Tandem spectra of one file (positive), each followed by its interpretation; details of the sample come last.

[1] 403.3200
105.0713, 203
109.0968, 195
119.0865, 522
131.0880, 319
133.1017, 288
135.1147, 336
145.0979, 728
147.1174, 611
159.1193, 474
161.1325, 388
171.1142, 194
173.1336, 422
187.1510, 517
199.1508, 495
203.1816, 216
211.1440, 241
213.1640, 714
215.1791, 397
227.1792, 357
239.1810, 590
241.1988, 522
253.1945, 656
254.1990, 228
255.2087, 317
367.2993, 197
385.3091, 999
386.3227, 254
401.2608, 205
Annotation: [M+H-2H2O]+ of C26H46O5; probably CC(CCC(O)CCO)C1CCC2C3C(O)CC4CC(O)CCC4(C)C3CC(O)C12C or a near isomer. Some main peaks are unassigned, so the spectrum may be mixed. Retention 293 s.

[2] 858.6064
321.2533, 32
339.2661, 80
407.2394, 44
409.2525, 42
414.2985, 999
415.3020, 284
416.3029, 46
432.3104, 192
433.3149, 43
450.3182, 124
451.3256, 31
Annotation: Tentative composition C50H84NO10+. Another ion of the same compound would help confirm this. Confidence 0.57. Retention 307 s.
Fragment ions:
- 339.2661 = C24H35O+
- 409.2525 = C30H33O+
- 414.2985 = C26H40NO3+
- 432.3104 = C26H42NO4+

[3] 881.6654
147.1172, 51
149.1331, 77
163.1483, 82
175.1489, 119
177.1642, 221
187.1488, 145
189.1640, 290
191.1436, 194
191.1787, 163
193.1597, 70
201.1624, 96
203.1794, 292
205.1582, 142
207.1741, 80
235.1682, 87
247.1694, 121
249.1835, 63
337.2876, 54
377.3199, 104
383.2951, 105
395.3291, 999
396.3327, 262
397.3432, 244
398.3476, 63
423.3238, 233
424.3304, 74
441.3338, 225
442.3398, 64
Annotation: Tentative composition C58H89O6+. Confidence 0.86. Retention 359 s.
Ranked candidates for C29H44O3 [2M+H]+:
- CC1C(=O)CCC2(C)C1CCC1(C)C2CC=C2C3CC(C)(C)CCC3(C(=O)O)CCC21C 0.21
- C=C1CCC2(C(=O)O)CCC3(C)C(=CCC4C5(C)CCC(O)C(C)C5CCC43C)C2C1C 0.05
- not listed 0.74
Fragment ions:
- 147.1172 = C11H15+
- 149.1331 = C11H17+
- 163.1483 = C12H19+
- 175.1489 = C13H19+
- 177.1642 = C13H21+
- 187.1488 = C14H19+
- 189.1640 = C14H21+
- 191.1436 = C13H19O+
- 191.1787 = C14H23+
- 193.1597 = C13H21O+
- 201.1624 = C15H21+
- 203.1794 = C15H23+
- 205.1582 = C14H21O+
- 207.1741 = C14H23O+
- 235.1682 = C15H23O2+
- 247.1694 = C16H23O2+
- 249.1835 = C16H25O2+
- 337.2876 = C25H37+
- 377.3199 = C28H41+
- 383.2951 = C26H39O2+
- 395.3291 = C28H43O+
- 397.3432 = C28H45O+
- 423.3238 = C29H43O2+
- 441.3338 = C29H45O3+

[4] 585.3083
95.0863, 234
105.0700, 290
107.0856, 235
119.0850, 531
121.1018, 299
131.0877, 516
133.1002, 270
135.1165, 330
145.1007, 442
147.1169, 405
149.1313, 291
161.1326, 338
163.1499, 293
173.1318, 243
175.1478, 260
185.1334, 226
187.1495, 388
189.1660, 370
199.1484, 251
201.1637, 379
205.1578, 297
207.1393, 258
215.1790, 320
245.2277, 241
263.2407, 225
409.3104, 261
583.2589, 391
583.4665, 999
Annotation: Low-mass fragments fit 161.1326 C12H17+, 147.1169 C11H15+, 135.1165 C10H15+, 121.1018 C9H13+, 107.0856 C8H11+, 105.0700 C8H9+, 95.0863 C7H11+. Retention 374 s.

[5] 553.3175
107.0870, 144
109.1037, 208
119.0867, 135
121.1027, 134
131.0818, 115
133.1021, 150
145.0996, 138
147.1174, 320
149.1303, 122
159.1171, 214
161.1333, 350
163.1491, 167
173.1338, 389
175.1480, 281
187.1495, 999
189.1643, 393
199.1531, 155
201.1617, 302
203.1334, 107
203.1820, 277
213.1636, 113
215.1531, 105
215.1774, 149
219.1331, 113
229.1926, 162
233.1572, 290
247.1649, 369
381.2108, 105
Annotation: Tentative composition C30H49O7S+. Confidence 0.50. Retention 321 s.
Fragment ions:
- 119.0867 = C9H11+
- 133.1021 = C10H13+
- 145.0996 = C11H13+
- 147.1174 = C11H15+
- 159.1171 = C12H15+
- 161.1333 = C12H17+
- 163.1491 = C12H19+
- 173.1338 = C13H17+
- 175.1480 = C13H19+
- 187.1495 = C14H19+
- 189.1643 = C14H21+
- 201.1617 = C15H21+
- 203.1820 = C12H27S+
- 213.1636 = C16H21+
- 215.1774 = C16H23+
- 233.1572 = C12H25O2S+
- 381.2108 = C21H33O4S+ (loss of C9H16O3)

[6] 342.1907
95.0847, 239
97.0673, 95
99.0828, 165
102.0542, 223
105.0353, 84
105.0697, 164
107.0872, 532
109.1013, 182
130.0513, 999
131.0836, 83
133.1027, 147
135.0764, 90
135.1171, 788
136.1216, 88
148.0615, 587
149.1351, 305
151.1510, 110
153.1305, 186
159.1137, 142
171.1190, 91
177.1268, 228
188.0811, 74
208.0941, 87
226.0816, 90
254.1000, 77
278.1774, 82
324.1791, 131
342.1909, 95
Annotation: C17H28NO6+; most likely C17H27NO6 as [M+H]+. No structure assigned. Retention 249 s.

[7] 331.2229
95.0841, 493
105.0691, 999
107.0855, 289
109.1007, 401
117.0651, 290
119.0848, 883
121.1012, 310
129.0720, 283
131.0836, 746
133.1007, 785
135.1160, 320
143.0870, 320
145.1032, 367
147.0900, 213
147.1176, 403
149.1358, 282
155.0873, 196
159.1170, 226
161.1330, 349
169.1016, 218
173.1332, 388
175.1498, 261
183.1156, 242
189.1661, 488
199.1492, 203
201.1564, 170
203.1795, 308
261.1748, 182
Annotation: Low-mass fragments fit 173.1332 C13H17+, 169.1016 C13H13+, 161.1330 C12H17+, 159.1170 C12H15+, 147.1176 C11H15+, 121.1012 C9H13+, 117.0651 C4H9N2O2+, 107.0855 C8H11+. Retention 392 s.

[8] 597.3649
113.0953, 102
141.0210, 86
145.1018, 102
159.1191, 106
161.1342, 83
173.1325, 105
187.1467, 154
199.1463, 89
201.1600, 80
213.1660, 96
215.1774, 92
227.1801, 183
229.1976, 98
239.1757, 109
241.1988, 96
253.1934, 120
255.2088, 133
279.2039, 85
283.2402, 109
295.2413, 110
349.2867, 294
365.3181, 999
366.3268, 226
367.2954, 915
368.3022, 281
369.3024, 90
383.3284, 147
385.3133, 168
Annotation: C32H53O10+; most likely C32H54O11 as [M+H-H2O]+. No structure assigned. This scan alone may not settle the call. Confidence 0.75. Retention 313 s.
Fragment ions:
- 113.0953 = C7H13O+
- 145.1018 = C11H13+
- 173.1325 = C13H17+
- 187.1467 = C14H19+
- 199.1463 = C15H19+
- 215.1774 = C16H23+
- 227.1801 = C17H23+
- 253.1934 = C19H25+
- 255.2088 = C19H27+
- 283.2402 = C21H31+
- 295.2413 = C22H31+
- 365.3181 = C27H41+
- 383.3284 = C27H43O+

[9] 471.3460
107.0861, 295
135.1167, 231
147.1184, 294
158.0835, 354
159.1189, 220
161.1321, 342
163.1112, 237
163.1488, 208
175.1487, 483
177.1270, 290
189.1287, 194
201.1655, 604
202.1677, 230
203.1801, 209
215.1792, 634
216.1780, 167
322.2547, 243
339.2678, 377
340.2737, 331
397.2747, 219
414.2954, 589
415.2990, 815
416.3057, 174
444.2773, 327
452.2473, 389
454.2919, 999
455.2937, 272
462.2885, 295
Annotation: Tentative composition C30H47O4+. Retention 301 s.

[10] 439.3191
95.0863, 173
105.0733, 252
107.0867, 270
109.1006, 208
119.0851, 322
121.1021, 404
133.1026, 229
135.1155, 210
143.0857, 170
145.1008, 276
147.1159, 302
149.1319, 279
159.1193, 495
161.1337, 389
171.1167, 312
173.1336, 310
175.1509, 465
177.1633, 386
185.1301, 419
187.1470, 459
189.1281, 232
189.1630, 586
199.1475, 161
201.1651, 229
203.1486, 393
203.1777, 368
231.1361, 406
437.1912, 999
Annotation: Tentative composition C29H43O3+. Confidence 0.80. Retention 324 s.
Fragment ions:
- 95.0863 = C7H11+
- 107.0867 = C8H11+
- 109.1006 = C8H13+
- 119.0851 = C9H11+
- 121.1021 = C9H13+
- 135.1155 = C10H15+
- 143.0857 = C11H11+
- 145.1008 = C11H13+
- 147.1159 = C11H15+
- 149.1319 = C11H17+
- 171.1167 = C13H15+
- 173.1336 = C13H17+
- 177.1633 = C13H21+
- 187.1470 = C14H19+
- 189.1281 = C13H17O+
- 189.1630 = C14H21+
- 199.1475 = C15H19+
- 201.1651 = C15H21+
- 203.1777 = C15H23+
- 231.1361 = C15H19O2+

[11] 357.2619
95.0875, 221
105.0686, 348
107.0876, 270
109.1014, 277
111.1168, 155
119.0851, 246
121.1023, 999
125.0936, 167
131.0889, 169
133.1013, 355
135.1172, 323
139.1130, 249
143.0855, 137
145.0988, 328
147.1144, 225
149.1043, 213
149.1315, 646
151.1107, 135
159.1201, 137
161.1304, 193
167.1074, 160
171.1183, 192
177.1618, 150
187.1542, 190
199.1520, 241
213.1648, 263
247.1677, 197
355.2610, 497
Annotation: Tentative composition C20H37O5+. Some main peaks are unassigned, so the spectrum may be mixed. Retention 261 s.

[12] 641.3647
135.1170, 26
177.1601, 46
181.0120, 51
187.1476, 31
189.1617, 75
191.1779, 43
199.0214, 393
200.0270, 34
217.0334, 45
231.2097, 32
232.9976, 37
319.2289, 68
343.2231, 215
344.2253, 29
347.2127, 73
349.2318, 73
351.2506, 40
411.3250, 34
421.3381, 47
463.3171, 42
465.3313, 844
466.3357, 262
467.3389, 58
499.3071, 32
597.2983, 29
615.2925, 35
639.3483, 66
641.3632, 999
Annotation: C35H54NaO9+; most likely C35H54O9 as [M+Na]+. No structure assigned. Confidence 0.85. Retention 365 s.
Ranked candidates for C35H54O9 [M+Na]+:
- CC1(C)CCC2C(=O)CC3(C)C(=CCC4C5(C)CCC(OC6OC(C(=O)O)C(O)C(O)C6O)C(C)(CO)C5CCC43C)C2C1 0.20
- CC1(C)CCC2(O)C(=O)CC3(C)C(=CCC4C5(C)CCC(OC6OC(C(=O)O)C(O)C(O)C6O)C(C)(C)C5CCC43C)C2C1 0.14
- not listed 0.66
Fragment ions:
- 199.0214 = C6H8NaO6+
- 319.2289 = C20H31O3+
- 343.2231 = C20H32NaO3+
- 349.2318 = C19H34NaO4+
- 465.3313 = C29H46NaO3+ (loss of C6H8O6)
- 641.3632 = precursor

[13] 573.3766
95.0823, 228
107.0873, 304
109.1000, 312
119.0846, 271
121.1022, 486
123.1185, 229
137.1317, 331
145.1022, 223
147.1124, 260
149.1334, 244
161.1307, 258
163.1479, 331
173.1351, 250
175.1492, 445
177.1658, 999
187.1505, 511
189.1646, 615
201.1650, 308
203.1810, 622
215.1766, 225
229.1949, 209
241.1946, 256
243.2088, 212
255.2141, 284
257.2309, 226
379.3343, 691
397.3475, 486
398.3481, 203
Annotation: Neutral losses: C6H8O6 to 397.3475. Low-mass fragments fit 163.1479 C12H19+, 149.1334 C11H17+, 145.1022 C11H13+, 121.1022 C9H13+. Retention 357 s.

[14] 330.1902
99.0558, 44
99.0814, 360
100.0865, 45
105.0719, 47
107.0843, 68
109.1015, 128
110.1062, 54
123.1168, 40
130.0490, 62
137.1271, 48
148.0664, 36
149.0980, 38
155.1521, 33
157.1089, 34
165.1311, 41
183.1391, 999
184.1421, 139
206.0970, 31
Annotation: Tentative composition C16H28NO6+. Confidence 0.66. Retention 244 s.
Fragment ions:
- 99.0814 = C6H11O+
- 107.0843 = C8H11+
- 109.1015 = C8H13+
- 123.1168 = C9H15+
- 130.0490 = C5H8NO3+
- 183.1391 = C11H19O2+ (loss of C5H9NO4)

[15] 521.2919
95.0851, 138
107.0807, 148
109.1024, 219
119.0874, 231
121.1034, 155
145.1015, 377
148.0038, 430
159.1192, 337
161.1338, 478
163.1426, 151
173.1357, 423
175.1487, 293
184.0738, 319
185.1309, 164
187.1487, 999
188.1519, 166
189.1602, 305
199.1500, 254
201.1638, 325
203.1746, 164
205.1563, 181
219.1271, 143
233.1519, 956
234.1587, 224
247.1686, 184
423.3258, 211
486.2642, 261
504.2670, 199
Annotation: Neutral losses: NH3 to 504.2670. Low-mass fragments fit 163.1426 C7H19N2O2+, 145.1015 C11H13+, 109.1024 C8H13+, 107.0807 C3H11N2O2+, 95.0851 C7H11+. Retention 296 s.

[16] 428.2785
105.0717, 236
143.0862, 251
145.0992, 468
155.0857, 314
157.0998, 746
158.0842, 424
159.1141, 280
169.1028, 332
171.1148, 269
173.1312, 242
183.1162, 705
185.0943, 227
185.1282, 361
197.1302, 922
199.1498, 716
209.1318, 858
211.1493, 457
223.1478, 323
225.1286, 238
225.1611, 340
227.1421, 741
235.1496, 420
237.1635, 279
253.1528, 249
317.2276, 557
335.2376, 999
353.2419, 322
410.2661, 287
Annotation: C26H38NO4+; most likely C26H41NO6 as [M+H-2H2O]+. No structure assigned. Likely class: Steroids and steroid derivatives. Confidence 0.85. Retention 270 s.
Fragment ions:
- 143.0862 = C11H11+
- 155.0857 = C12H11+
- 157.0998 = C12H13+
- 173.1312 = C13H17+
- 183.1162 = C14H15+
- 185.0943 = C13H13O+
- 209.1318 = C16H17+
- 211.1493 = C16H19+
- 223.1478 = C17H19+
- 225.1286 = C16H17O+
- 227.1421 = C16H19O+
- 235.1496 = C18H19+ (loss of C8H19NO4)
- 237.1635 = C18H21+ (loss of C8H17NO4)
- 317.2276 = C24H29+ (loss of C2H9NO4)
- 335.2376 = C24H31O+ (loss of C2H7NO3)
- 410.2661 = C26H36NO3+ (loss of H2O)

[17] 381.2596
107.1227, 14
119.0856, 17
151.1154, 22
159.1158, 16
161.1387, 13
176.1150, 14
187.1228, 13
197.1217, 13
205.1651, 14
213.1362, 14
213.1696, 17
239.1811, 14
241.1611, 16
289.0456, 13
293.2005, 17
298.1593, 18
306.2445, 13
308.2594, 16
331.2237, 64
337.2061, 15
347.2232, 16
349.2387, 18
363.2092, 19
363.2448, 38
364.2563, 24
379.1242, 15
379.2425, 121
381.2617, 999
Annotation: Low-mass fragments fit 161.1387 C6H17N4O+, 119.0856 C9H11+. Retention 382 s.

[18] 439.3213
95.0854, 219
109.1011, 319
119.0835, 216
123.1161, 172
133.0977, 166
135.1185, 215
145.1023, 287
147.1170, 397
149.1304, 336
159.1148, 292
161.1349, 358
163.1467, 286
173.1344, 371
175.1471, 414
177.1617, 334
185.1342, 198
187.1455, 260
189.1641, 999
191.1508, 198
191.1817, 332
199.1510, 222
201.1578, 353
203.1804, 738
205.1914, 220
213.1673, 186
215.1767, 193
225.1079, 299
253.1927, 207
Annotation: Tentative composition C29H43O3+. Another ion of the same compound would help confirm this. Some main peaks are unassigned, so the spectrum may be mixed. Retention 354 s.

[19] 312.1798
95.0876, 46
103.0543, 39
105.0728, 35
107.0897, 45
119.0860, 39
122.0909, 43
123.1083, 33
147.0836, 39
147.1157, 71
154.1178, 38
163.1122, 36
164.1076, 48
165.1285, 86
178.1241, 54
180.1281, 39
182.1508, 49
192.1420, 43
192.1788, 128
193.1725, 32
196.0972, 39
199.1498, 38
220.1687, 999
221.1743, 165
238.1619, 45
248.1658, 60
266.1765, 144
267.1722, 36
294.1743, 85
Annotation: C16H26NO5+; most likely C16H25NO5 as [M+H]+. No structure assigned. Confidence 0.76. Retention 249 s.
Fragment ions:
- 147.1157 = C11H15+ (loss of C5H11NO5)
- 164.1076 = C10H14NO+ (loss of C6H12O4)
- 165.1285 = C11H17O+ (loss of C5H9NO4)
- 220.1687 = C14H22NO+ (loss of C2H4O4)
- 248.1658 = C15H22NO2+ (loss of CH2O2 + H2O)
- 266.1765 = C15H24NO3+ (loss of CH2O2)

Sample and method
Source given for the study: animalia
Mass spectrometer: maXis
Preparation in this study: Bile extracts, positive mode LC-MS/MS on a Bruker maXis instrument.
Method: positive mode LC-MS/MS, maXis
Material: bile
Title: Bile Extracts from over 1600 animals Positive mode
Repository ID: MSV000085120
